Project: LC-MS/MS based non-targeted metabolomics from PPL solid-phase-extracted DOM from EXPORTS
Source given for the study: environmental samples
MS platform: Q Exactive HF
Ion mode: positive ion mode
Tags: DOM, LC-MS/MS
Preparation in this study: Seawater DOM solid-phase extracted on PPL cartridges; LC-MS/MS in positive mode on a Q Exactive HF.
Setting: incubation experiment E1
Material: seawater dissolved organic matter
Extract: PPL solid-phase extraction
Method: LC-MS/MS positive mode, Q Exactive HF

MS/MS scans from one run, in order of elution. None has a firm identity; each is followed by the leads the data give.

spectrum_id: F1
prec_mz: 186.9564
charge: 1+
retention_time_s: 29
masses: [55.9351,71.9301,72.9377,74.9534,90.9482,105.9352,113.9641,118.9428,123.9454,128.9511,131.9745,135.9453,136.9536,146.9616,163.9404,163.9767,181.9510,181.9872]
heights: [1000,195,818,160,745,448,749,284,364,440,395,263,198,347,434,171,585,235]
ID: Reads as inorganic or metal-containing ion. Confidence 0.80.

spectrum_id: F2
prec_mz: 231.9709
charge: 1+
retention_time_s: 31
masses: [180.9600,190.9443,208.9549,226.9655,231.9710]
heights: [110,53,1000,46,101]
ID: Reads as inorganic or metal-containing ion. Confidence 0.80.

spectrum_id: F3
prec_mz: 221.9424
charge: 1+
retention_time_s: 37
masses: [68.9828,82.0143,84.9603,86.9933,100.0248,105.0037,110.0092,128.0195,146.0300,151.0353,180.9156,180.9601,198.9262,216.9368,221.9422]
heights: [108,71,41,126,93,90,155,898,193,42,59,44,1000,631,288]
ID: Reads as metal adduct ion. Confidence 0.58.

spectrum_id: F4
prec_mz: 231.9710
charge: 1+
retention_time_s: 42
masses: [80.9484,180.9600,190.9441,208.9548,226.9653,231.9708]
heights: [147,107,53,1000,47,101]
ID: Reads as inorganic or metal-containing ion. Confidence 0.80.

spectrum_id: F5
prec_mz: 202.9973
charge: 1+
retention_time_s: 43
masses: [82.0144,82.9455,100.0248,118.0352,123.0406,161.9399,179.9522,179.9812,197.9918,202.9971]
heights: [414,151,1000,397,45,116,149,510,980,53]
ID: Probably not a sample metabolite as such: magnesium adduct ion, MgC4H7N2O4S+. Confidence 0.50.

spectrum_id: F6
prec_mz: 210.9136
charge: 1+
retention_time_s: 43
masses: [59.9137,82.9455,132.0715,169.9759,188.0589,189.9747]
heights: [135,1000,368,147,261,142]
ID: Reads as inorganic or metal-containing ion. Confidence 0.65.

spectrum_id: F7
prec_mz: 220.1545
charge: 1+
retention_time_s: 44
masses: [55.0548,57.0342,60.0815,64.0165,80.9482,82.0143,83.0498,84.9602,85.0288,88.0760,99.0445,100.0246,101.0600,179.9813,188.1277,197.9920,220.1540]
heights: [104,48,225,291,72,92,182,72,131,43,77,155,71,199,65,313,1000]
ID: Ion formula C10H22NO4+; adduct and structure open. Confidence 0.94.
Possible structures for C10H22NO4 [M]+ (probability): COC1OC(C)C(O)C([N+](C)(C)C)C1O 0.28 | COC1OC(C)C(O)C(O)C1[N+](C)(C)C (in silico) 0.04 | none of these 0.68
Annotated peaks: m/z 55.0548 C4H7+ | m/z 57.0342 C3H5O+ | m/z 60.0815 C3H10N+ | m/z 83.0498 C5H7O+ | m/z 85.0288 C4H5O2+ | m/z 88.0760 C4H10NO+ | m/z 99.0445 C5H7O2+ | m/z 101.0600 C5H9O2+ | m/z 188.1277 C9H18NO3+ | m/z 220.1540 C10H22NO4+ precursor

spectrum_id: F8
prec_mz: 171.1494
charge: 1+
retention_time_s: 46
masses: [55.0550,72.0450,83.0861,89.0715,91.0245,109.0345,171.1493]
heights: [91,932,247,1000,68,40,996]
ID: C9H19N2O+; most likely C9H18N2O as [M+H]+. No structure assigned. Confidence 0.90.
Possible structures for C9H18N2O [M+H]+ (probability): 3-Cyclohexyl-1,1-dimethylurea, CN(C)C(=O)NC1CCCCC1 0.14 | none of these 0.86
Annotated peaks: m/z 55.0550 C4H7+ | m/z 72.0450 C3H6NO+ | m/z 83.0861 C6H11+ | m/z 89.0715 C3H9N2O+ | m/z 171.1493 C9H19N2O+ precursor

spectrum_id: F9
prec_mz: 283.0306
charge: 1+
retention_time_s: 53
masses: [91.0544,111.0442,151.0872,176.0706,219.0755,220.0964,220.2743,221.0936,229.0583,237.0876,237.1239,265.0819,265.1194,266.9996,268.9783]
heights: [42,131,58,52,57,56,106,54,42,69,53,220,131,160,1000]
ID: Reads as inorganic or metal-containing ion. This scan alone may not settle the call. Confidence 0.78.

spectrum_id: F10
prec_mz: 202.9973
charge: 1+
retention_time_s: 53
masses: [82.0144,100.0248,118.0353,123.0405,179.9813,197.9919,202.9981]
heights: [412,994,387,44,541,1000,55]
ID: Probably not a sample metabolite as such: magnesium adduct ion, MgC4H7N2O4S+. Confidence 0.50.

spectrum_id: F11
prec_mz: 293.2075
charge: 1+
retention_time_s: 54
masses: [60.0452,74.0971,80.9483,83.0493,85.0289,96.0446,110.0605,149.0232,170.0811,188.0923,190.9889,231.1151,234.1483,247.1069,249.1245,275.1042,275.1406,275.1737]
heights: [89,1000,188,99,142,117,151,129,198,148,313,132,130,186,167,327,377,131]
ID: Low-mass fragments fit 85.0289 C4H5O2+, 83.0493 C5H7O+, 74.0971 C4H12N+. No formula scored well. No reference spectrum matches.

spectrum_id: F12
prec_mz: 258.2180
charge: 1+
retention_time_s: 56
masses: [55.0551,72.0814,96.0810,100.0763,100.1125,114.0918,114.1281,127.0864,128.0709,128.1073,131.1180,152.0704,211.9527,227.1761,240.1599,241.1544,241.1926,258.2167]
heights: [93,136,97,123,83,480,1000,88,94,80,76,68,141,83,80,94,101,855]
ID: Neutral losses: NH3 to 241.1926. Tentative formulas, best first: C13H28N3O2+ 0.86. Top candidate: [M+H]+ of C13H27N3O2. Under C13H28N3O2+: fragment formulas: 241.1926 C13H25N2O2+, 227.1761 C12H23N2O2+, 131.1180 C6H15N2O+, 128.1073 C7H14NO+, 128.0709 C6H10NO2+, 127.0864 C6H11N2O+, 114.1281 C7H16N+, 114.0918 C6H12NO+, 100.1125 C6H14N+, 100.0763 C5H10NO+, 96.0810 C6H10N+, 72.0814 C4H10N+, 55.0551 C4H7+. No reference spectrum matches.

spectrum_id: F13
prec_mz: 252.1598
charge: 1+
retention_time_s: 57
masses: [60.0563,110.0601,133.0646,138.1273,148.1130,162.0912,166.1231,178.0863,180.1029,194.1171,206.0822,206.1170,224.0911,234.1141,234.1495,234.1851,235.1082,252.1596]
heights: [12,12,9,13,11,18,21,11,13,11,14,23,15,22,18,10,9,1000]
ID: Best ion formula, uncertain: C14H22NO3+. Confidence 0.68.
Annotated peaks: m/z 110.0601 C6H8NO+ | m/z 133.0646 C9H9O+ | m/z 138.1273 C9H16N+ | m/z 148.1130 C10H14N+ | m/z 162.0912 C10H12NO+ | m/z 166.1231 C10H16NO+ | m/z 178.0863 C10H12NO2+ | m/z 180.1029 C10H14NO2+ | m/z 234.1495 C14H20NO2+ | m/z 252.1596 C14H22NO3+ precursor

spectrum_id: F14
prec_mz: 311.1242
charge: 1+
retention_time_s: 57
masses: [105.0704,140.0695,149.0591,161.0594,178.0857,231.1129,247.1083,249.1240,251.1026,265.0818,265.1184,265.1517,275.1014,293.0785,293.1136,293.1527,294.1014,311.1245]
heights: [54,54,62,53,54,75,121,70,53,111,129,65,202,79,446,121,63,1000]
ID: C14H19N2O6+; most likely C14H18N2O6 as [M+H]+. No structure assigned. Likely class: Carboxylic acids and derivatives. Confidence 0.88.
Annotated peaks: m/z 105.0704 C8H9+ | m/z 161.0594 C10H9O2+ | m/z 231.1129 C13H15N2O2+ | m/z 247.1083 C13H15N2O3+ | m/z 249.1240 C13H17N2O3+ | m/z 251.1026 C12H15N2O4+ | m/z 265.0818 C12H13N2O5+ | m/z 265.1184 C13H17N2O4+ | m/z 293.1136 C14H17N2O5+ | m/z 311.1245 C14H19N2O6+ precursor

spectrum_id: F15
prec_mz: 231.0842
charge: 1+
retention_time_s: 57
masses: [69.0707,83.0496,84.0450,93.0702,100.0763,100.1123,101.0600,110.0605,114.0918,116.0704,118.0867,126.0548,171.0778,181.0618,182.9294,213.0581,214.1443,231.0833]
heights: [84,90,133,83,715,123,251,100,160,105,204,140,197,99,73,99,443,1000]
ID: Low-mass fragments fit 126.0548 C6H8NO2+, 110.0605 C6H8NO+, 101.0600 C5H9O2+, 100.0763 C5H10NO+, 93.0702 C7H9+, 84.0450 C4H6NO+. No formula scored well. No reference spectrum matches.

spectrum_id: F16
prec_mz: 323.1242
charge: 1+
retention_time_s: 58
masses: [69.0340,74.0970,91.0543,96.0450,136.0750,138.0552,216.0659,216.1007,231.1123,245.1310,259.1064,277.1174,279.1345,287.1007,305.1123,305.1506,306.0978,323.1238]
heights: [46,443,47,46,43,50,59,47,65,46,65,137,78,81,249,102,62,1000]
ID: Best ion formula, uncertain: C15H19N2O6+. Confidence 0.55.
Annotated peaks: m/z 69.0340 C4H5O+ | m/z 74.0970 C4H12N+ | m/z 91.0543 C7H7+ | m/z 96.0450 C5H6NO+ | m/z 138.0552 C7H8NO2+ | m/z 216.0659 C12H10NO3+ | m/z 259.1064 C11H17NO6+• | m/z 279.1345 C14H19N2O4+ | m/z 306.0978 C15H16NO6+ | m/z 323.1238 C15H19N2O6+ precursor

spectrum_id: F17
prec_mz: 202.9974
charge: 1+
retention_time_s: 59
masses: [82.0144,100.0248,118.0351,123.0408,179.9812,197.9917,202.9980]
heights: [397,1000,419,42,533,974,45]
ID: Probably not a sample metabolite as such: magnesium adduct ion, MgC4H7N2O4S+. Confidence 0.50.

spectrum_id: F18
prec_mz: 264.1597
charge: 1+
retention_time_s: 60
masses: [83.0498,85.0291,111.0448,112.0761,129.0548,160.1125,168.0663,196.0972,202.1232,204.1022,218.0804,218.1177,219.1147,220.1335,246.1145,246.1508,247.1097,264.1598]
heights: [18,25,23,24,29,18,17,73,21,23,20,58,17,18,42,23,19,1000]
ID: Best ion formula, uncertain: C15H22NO3+. Confidence 0.79.
Annotated peaks: m/z 83.0498 C5H7O+ | m/z 85.0291 C4H5O2+ | m/z 111.0448 C6H7O2+ | m/z 112.0761 C6H10NO+ | m/z 129.0548 C6H9O3+ | m/z 160.1125 C11H14N+ | m/z 168.0663 C8H10NO3+ | m/z 196.0972 C10H14NO3+ | m/z 202.1232 C13H16NO+ | m/z 204.1022 C12H14NO2+ | m/z 218.1177 C13H16NO2+ | m/z 220.1335 C13H18NO2+ | m/z 264.1598 C15H22NO3+ precursor

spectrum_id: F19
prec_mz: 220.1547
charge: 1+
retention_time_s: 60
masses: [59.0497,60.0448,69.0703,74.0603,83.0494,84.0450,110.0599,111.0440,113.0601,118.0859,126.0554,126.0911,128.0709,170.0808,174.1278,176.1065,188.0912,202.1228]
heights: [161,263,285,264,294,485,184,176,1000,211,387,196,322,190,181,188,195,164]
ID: Best ion formula, uncertain: C10H22NO4+. This scan alone may not settle the call. Confidence 0.77.
Annotated peaks: m/z 59.0497 C3H7O+ | m/z 60.0448 C2H6NO+ | m/z 69.0703 C5H9+ | m/z 74.0603 C3H8NO+ | m/z 83.0494 C5H7O+ | m/z 84.0450 C4H6NO+ | m/z 110.0599 C6H8NO+ | m/z 111.0440 C6H7O2+ | m/z 113.0601 C6H9O2+ | m/z 118.0859 C5H12NO2+ | m/z 126.0911 C7H12NO+

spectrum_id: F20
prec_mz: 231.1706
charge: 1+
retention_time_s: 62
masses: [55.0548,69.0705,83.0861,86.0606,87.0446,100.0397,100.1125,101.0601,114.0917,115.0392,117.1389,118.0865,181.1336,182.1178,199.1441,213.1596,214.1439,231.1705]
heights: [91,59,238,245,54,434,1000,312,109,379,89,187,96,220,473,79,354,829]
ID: [M+H]+ of C11H22N2O3; best candidate, uncertain: methyl 4-(6-aminohexylamino)-4-oxobutanoate, COC(=O)CCC(=O)NCCCCCCN. Likely class: Fatty Acyls. Confidence 0.56.
Possible structures for C11H22N2O3 [M+H]+ (probability): methyl 4-(6-aminohexylamino)-4-oxobutanoate, COC(=O)CCC(=O)NCCCCCCN 0.56 | 5-(6-aminohexylamino)-5-oxopentanoic acid, NCCCCCCNC(=O)CCCC(=O)O 0.06 | none of these 0.38
Annotated peaks: m/z 55.0548 C4H7+ | m/z 69.0705 C5H9+ | m/z 83.0861 C6H11+ | m/z 86.0606 C4H8NO+ | m/z 87.0446 C4H7O2+ | m/z 100.0397 C4H6NO2+ | m/z 100.1125 C6H14N+ | m/z 101.0601 C5H9O2+ | m/z 114.0917 C6H12NO+ | m/z 115.0392 C5H7O3+ | m/z 117.1389 C6H17N2+ | m/z 118.0865 C5H12NO2+ | m/z 181.1336 C10H17N2O+ | m/z 182.1178 C10H16NO2+ | m/z 199.1441 C10H19N2O2+ | m/z 213.1596 C11H21N2O2+ | m/z 214.1439 C11H20NO3+ | m/z 231.1705 C11H23N2O3+ precursor

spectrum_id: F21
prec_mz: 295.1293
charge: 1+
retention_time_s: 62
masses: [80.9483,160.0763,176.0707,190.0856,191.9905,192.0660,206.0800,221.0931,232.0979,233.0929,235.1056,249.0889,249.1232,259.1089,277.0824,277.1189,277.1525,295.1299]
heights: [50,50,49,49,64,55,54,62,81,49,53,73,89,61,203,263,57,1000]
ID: C14H19N2O5+; most likely C14H18N2O5 as [M+H]+. No structure assigned. Confidence 0.75.
Annotated peaks: m/z 160.0763 C10H10NO+ | m/z 176.0707 C10H10NO2+ | m/z 192.0660 C10H10NO3+ | m/z 221.0931 C11H13N2O3+ | m/z 232.0979 C13H14NO3+ | m/z 233.0929 C12H13N2O3+ | m/z 249.1232 C13H17N2O3+ | m/z 259.1089 C14H15N2O3+ | m/z 277.1189 C14H17N2O4+ | m/z 295.1299 C14H19N2O5+ precursor

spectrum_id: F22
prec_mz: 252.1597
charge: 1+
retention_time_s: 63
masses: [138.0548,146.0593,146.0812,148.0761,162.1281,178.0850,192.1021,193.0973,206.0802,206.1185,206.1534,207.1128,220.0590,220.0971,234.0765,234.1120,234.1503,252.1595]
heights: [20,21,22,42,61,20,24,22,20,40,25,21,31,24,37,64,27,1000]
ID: C14H22NO3+; most likely C14H21NO3 as [M+H]+. No structure assigned.

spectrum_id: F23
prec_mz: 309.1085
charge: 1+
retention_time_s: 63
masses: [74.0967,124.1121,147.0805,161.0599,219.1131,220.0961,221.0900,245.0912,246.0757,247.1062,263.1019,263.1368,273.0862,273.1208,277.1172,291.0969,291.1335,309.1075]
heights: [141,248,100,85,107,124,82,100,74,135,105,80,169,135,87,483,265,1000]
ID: Ion formula C14H17N2O6+; adduct and structure open. This scan alone may not settle the call.

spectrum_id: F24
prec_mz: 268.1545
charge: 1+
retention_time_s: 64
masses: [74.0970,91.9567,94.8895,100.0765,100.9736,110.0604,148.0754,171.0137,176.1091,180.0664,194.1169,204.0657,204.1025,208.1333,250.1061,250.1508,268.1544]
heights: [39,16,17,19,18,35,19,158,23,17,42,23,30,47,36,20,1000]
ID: Best ion formula, uncertain: C14H22NO4+. This scan alone may not settle the call.

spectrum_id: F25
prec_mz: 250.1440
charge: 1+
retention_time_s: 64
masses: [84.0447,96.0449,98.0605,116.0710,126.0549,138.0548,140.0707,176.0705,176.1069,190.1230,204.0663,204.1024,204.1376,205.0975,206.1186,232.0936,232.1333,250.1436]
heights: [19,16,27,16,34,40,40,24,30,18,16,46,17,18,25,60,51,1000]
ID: Ion formula C14H20NO3+; adduct and structure open. Confidence 0.95.
Annotated peaks: m/z 84.0447 C4H6NO+ | m/z 96.0449 C5H6NO+ | m/z 98.0605 C5H8NO+ | m/z 116.0710 C5H10NO2+ | m/z 126.0549 C6H8NO2+ | m/z 138.0548 C7H8NO2+ | m/z 140.0707 C7H10NO2+ | m/z 176.0705 C10H10NO2+ | m/z 176.1069 C11H14NO+ | m/z 190.1230 C12H16NO+ | m/z 204.1024 C12H14NO2+ | m/z 206.1186 C12H16NO2+ | m/z 232.1333 C14H18NO2+ | m/z 250.1436 C14H20NO3+ precursor
